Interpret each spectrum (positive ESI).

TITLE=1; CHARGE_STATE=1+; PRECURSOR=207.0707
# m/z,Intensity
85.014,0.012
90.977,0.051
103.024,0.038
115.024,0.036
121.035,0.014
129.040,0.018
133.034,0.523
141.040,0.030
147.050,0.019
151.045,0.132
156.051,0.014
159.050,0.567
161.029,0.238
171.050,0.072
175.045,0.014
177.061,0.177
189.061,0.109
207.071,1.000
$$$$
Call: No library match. Formula: undetermined. Mass differences fit H2O to 189.061, CH2O to 177.061, 2 H2O to 171.050, C2H6O to 161.029. Eluted at 0.5 min.

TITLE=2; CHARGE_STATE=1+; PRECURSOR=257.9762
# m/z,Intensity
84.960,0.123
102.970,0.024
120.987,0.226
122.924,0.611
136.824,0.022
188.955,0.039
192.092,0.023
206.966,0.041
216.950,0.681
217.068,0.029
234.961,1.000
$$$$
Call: Reads as inorganic or metal-containing ion. Estimated probability 0.80. Eluted at 0.6 min.

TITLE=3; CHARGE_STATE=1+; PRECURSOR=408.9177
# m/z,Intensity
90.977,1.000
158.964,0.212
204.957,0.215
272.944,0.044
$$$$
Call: Reads as inorganic or metal-containing ion. Estimated probability 0.80. Eluted at 0.6 min.

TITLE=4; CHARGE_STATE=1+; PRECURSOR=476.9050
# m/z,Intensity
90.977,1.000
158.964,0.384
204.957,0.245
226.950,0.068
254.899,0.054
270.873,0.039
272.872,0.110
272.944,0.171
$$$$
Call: Reads as inorganic or metal-containing ion. Estimated probability 0.80. Eluted at 0.6 min.

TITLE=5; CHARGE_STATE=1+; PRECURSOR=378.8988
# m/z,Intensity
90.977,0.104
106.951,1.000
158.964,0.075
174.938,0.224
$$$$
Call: Reads as inorganic or metal-containing ion. Estimated probability 0.80. Eluted at 0.6 min.

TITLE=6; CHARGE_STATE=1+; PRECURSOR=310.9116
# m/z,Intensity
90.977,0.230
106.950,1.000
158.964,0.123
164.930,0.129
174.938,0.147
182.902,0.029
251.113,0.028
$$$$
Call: Reads as inorganic or metal-containing ion. Estimated probability 0.80. Eluted at 0.6 min.

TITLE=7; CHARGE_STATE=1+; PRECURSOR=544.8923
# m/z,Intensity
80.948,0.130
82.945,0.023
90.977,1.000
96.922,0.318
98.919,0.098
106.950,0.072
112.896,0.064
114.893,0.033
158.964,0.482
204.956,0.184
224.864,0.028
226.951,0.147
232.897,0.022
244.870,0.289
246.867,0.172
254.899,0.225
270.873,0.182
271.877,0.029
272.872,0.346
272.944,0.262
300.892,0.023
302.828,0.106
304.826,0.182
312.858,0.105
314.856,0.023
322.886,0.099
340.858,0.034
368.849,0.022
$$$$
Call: Reads as inorganic or metal-containing ion. Estimated probability 0.80. Eluted at 0.6 min.

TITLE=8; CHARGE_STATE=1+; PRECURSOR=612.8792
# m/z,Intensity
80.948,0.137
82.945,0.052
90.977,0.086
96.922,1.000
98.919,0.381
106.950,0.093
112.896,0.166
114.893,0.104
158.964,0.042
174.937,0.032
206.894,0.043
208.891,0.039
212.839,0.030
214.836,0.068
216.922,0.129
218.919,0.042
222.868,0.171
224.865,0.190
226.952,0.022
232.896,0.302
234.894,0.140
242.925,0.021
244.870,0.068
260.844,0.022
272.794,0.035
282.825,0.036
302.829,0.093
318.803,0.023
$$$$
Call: Reads as inorganic or metal-containing ion. Estimated probability 0.80. Eluted at 0.6 min.

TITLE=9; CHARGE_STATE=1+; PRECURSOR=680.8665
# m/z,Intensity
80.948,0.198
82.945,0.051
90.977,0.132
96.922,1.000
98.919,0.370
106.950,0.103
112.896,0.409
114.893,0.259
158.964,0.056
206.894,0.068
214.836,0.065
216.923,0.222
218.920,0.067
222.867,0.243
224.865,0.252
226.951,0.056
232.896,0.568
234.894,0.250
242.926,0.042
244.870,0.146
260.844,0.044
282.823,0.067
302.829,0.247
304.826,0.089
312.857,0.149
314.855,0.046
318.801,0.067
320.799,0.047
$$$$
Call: Reads as inorganic or metal-containing ion. Estimated probability 0.80. Eluted at 0.6 min.

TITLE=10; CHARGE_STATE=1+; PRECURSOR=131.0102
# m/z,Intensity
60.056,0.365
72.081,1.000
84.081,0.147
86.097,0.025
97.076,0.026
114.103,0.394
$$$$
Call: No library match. Formula: undetermined. Eluted at 0.6 min.

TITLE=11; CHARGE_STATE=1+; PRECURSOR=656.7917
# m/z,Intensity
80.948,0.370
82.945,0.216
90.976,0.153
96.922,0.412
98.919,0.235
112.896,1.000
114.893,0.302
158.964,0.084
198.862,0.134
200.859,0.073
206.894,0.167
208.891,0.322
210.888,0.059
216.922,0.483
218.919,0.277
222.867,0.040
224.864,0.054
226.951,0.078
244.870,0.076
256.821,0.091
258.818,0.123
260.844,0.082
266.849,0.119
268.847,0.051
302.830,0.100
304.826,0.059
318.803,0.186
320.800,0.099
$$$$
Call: Reads as inorganic or metal-containing ion. Estimated probability 0.80. Eluted at 0.6 min.

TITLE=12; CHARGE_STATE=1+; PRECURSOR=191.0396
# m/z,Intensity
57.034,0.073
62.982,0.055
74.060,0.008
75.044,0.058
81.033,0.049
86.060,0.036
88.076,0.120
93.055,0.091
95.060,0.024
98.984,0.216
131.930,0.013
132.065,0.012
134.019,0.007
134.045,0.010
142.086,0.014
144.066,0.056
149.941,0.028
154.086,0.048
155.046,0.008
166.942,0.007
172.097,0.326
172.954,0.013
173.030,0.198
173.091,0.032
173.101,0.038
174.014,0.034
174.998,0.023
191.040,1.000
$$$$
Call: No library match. Formula: undetermined. Mass differences fit NH3 to 174.014, H2O to 173.030. Eluted at 0.6 min.

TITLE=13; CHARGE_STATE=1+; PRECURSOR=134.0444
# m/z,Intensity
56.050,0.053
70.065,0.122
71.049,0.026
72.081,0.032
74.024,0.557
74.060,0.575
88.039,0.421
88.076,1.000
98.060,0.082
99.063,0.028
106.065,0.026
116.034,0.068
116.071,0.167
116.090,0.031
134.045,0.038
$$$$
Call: Ion formula C4H8NO4+; adduct and structure open. Likely class: Carboxylic acids and derivatives. Estimated probability 1.00. Eluted at 0.6 min.
Fragment ions: m/z 134.045 precursor; m/z 116.034 C4H6NO3+; m/z 88.039 C3H6NO2+; m/z 74.024 C2H4NO2+; m/z 56.050 C3H6N+

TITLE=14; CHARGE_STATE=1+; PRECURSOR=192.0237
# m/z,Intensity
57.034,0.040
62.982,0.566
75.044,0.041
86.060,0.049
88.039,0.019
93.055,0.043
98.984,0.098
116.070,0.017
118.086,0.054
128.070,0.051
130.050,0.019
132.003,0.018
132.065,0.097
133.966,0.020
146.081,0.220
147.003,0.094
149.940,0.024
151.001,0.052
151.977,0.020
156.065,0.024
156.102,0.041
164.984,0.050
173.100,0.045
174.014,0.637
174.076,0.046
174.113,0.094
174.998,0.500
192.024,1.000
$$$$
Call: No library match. Formula: undetermined. Mass differences fit NH3 to 174.998, H2O to 174.014, CH3NO to 147.003, C5H7NO3 to 62.982. Eluted at 0.7 min.

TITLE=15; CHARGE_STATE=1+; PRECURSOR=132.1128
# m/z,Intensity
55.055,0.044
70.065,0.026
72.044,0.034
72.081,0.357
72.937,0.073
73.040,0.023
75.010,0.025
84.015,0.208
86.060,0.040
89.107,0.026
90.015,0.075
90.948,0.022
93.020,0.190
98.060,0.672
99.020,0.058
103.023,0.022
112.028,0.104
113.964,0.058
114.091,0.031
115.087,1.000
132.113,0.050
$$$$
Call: Ion C5H14N3O+, likely [M+H]+ of C5H13N3O; structure open. Estimated probability 0.85. Eluted at 0.7 min.
Possible structures for C5H13N3O [M+H]+ (probability): N-carbamoylputrescine, NCCCCNC(N)=O, p=0.35; something else, p=0.65
Fragment ions: m/z 132.113 precursor; m/z 115.087 C5H11N2O+; m/z 72.081 C4H10N+; m/z 55.055 C4H7+

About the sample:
Source: Equus quagga boehmi
MS platform: Q Exactive
Extract: 50% methanol
Material: feces
Method: LC-MS/MS, Q Exactive, DDA
Project: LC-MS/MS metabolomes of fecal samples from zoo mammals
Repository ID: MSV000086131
